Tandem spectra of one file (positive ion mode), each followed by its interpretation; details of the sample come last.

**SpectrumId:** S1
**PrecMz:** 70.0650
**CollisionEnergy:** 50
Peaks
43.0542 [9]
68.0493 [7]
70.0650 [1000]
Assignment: Composition C4H8N+; not identified further. It comes off at 1.1 min.
Fragment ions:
m/z 43.0542 C3H7+ (HCN lost)
m/z 70.0650 C4H8N+ (precursor)

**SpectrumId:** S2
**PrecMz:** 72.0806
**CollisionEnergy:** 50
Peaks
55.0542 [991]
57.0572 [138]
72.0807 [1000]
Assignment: Composition C4H10N+; not identified further. May be an in-source fragment. It comes off at 1.1 min.
Fragment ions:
m/z 55.0542 C4H7+ (NH3 lost)
m/z 72.0807 C4H10N+ (precursor)

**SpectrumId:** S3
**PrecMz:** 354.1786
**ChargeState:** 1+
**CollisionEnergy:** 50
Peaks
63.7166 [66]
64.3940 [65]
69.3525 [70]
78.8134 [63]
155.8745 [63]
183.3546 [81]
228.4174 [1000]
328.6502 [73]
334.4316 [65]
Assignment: Composition C15H29KN3O4+; not identified further. This ion alone may not settle the call. Much of the strong signal is not assigned to this ion. It comes off at 1.2 min.

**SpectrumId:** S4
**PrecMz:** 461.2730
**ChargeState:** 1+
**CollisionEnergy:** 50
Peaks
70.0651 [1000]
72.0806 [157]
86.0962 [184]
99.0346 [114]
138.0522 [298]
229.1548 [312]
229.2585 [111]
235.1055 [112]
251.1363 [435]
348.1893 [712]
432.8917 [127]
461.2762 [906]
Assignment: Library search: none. No formula scored well. Small ions: 86.0962 C5H12N+, 72.0806 C4H10N+, 70.0651 C4H8N+. It comes off at 1.2 min.

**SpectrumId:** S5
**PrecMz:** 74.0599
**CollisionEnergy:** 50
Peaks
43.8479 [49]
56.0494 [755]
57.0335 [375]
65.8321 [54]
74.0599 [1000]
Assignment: C3H8NO+; most likely C3H7NO as [M+H]+. No structure assigned. It comes off at 1.2 min.
Fragment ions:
m/z 56.0494 C3H6N+ (H2O lost)
m/z 57.0335 C3H5O+ (NH3 lost)
m/z 74.0599 C3H8NO+ (precursor)
Structure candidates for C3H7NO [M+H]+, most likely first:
Aminoacetone, CC(=O)CN (0.39)
Propanamide, CCC(N)=O (0.09)
2-aminoprop-2-en-1-ol, C=C(N)CO (0.03)
something else (0.49)

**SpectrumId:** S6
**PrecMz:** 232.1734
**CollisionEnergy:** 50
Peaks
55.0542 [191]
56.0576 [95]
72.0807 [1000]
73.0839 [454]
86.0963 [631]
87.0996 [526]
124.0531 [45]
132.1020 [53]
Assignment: Tentatively ValylIsoleucine, CCC(C)C(NC(=O)C(N)C(C)C)C(=O)O or a related isomer (C11H22N2O3, [M+H]+). Class: Carboxylic acids and derivatives. The selected precursor is its M+1 isotope peak. It comes off at 1.2 min.

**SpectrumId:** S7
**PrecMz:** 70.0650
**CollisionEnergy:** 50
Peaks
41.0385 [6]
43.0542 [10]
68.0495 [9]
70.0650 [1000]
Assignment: Composition C4H8N+; not identified further. It comes off at 1.2 min.
Fragment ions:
m/z 41.0385 C3H5+ (CH3N lost)
m/z 43.0542 C3H7+ (HCN lost)
m/z 70.0650 C4H8N+ (precursor)

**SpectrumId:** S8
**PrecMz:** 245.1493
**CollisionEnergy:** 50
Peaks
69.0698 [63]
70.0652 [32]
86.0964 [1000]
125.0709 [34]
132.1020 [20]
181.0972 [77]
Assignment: C11H21N2O4+; most likely C11H20N2O4 as [M+H]+. No structure assigned. Class: Carboxylic acids and derivatives. The spectrum may be mixed. It comes off at 1.2 min.
Fragment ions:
m/z 69.0698 C5H9+ (C6H12N2O4 lost)
m/z 86.0964 C5H12N+ (C6H9NO4 lost)
m/z 181.0972 C9H13N2O2+ (C2H8O2 lost)

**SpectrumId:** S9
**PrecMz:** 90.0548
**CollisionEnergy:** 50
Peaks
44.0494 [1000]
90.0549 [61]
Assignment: C3H8NO2+; most likely C3H7NO2 as [M+H]+. No structure assigned. This scan alone may not settle the call. It comes off at 1.2 min.
Fragment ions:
m/z 44.0494 C2H6N+ (CH2O2 lost)
m/z 90.0549 C3H8NO2+ (precursor)
Structure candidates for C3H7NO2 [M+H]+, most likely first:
Alanine, CC(N)C(=O)O (0.28)
something else (0.72)

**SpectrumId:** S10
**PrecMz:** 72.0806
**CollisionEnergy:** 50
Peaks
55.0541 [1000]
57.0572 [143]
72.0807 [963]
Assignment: Composition C4H10N+; not identified further. It comes off at 1.2 min.
Fragment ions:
m/z 55.0541 C4H7+ (NH3 lost)
m/z 72.0807 C4H10N+ (precursor)

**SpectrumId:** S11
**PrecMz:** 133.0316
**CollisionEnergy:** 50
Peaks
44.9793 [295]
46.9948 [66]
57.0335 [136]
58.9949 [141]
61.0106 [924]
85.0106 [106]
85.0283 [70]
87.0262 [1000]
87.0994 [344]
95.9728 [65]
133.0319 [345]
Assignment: C5H9O2S+; most likely C5H8O2S as [M+H]+. No structure assigned. It comes off at 1.2 min.
Fragment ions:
m/z 44.9793 CHS+ (C4H8O2 lost)
m/z 46.9948 CH3S+ (C4H6O2 lost)
m/z 57.0335 C3H5O+ (C2H4OS lost)
m/z 58.9949 C2H3S+ (C3H6O2 lost)
m/z 61.0106 C2H5S+ (C3H4O2 lost)
m/z 85.0106 C4H5S+ (CH4O2 lost)
m/z 85.0283 C4H5O2+ (CH4S lost)
m/z 87.0262 C4H7S+ (CH2O2 lost)
m/z 133.0319 C5H9O2S+ (precursor)
Structure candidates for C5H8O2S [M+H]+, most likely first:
3-methylsulfanyloxolan-2-one, CSC1CCOC1=O (0.19)
something else (0.81)

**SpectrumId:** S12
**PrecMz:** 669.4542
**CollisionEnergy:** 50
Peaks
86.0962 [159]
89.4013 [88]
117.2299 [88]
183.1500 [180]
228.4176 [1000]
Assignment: Best ion formula, uncertain: C33H61N6O8+. This scan alone may not settle the call. Much of the strong signal is not assigned to this ion. It comes off at 1.2 min.

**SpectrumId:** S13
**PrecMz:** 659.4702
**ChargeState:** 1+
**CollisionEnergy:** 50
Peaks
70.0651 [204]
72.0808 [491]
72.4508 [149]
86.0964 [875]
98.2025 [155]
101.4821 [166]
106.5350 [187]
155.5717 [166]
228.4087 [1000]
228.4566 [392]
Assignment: Best ion formula, uncertain: C32H63N6O8+. This scan alone may not settle the call. Much of the strong signal is not assigned to this ion. It comes off at 1.2 min.

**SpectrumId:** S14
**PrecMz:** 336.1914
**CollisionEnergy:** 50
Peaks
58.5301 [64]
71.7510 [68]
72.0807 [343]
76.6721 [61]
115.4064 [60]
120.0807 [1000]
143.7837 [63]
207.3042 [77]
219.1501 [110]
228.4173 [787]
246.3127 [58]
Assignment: C17H26N3O4+; most likely C17H25N3O4 as [M+H]+. No structure assigned. It comes off at 1.3 min.
Fragment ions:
m/z 72.0807 C4H10N+
m/z 120.0807 C8H10N+
Structure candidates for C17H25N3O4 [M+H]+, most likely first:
Phe-Val-Ala, CC(NC(=O)C(NC(=O)C(N)Cc1ccccc1)C(C)C)C(=O)O (0.12)
Val-Phe-Ala, CC(NC(=O)C(Cc1ccccc1)NC(=O)C(N)C(C)C)C(=O)O (0.08)
something else (0.80)

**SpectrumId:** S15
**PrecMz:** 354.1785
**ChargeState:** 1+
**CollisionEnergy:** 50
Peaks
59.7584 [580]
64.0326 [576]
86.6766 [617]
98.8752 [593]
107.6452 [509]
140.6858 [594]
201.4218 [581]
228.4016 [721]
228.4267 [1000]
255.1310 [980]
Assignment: Composition C15H29KN3O4+; not identified further. This ion alone may not settle the call. Much of the strong signal is not assigned to this ion. It comes off at 1.3 min.

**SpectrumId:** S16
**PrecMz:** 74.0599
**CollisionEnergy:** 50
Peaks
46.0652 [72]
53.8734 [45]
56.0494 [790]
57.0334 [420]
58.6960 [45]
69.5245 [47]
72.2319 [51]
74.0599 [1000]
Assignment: C3H8NO+; most likely C3H7NO as [M+H]+. No structure assigned. It comes off at 1.3 min.
Fragment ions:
m/z 46.0652 C2H8N+ (CO lost)
m/z 56.0494 C3H6N+ (H2O lost)
m/z 57.0334 C3H5O+ (NH3 lost)
m/z 74.0599 C3H8NO+ (precursor)
Structure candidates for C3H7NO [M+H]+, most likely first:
Aminoacetone, CC(=O)CN (0.39)
Propanamide, CCC(N)=O (0.09)
2-aminoprop-2-en-1-ol, C=C(N)CO (0.03)
something else (0.49)

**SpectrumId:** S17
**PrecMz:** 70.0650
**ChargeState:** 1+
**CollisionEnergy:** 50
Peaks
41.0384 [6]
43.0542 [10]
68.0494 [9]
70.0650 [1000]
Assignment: Composition C4H8N+; not identified further. It comes off at 1.3 min.
Fragment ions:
m/z 41.0384 C3H5+ (CH3N lost)
m/z 43.0542 C3H7+ (HCN lost)
m/z 70.0650 C4H8N+ (precursor)

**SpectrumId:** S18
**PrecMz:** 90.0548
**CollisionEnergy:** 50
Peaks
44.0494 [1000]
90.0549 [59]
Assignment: C3H8NO2+; most likely C3H7NO2 as [M+H]+. No structure assigned. This scan alone may not settle the call. It comes off at 1.3 min.
Fragment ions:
m/z 44.0494 C2H6N+ (CH2O2 lost)
m/z 90.0549 C3H8NO2+ (precursor)
Structure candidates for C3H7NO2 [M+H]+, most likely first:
Alanine, CC(N)C(=O)O (0.30)
something else (0.70)

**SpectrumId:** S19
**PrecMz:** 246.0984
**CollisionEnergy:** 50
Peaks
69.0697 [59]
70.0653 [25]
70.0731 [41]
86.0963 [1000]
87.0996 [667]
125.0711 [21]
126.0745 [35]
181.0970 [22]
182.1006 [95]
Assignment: C10H17N2O3S+; most likely C10H16N2O3S as [M+H]+. No structure assigned. Class: Carboxylic acids and derivatives. The selected precursor is its M+1 isotope peak. The spectrum may be mixed. It comes off at 1.3 min.

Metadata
Source: Escherichia coli
MS platform: Thermo Orbitrap Exploris 240
Run details: strain: clinical isolate; time: 2 h; dose: 4x MIC; material: culture supernatant
Title: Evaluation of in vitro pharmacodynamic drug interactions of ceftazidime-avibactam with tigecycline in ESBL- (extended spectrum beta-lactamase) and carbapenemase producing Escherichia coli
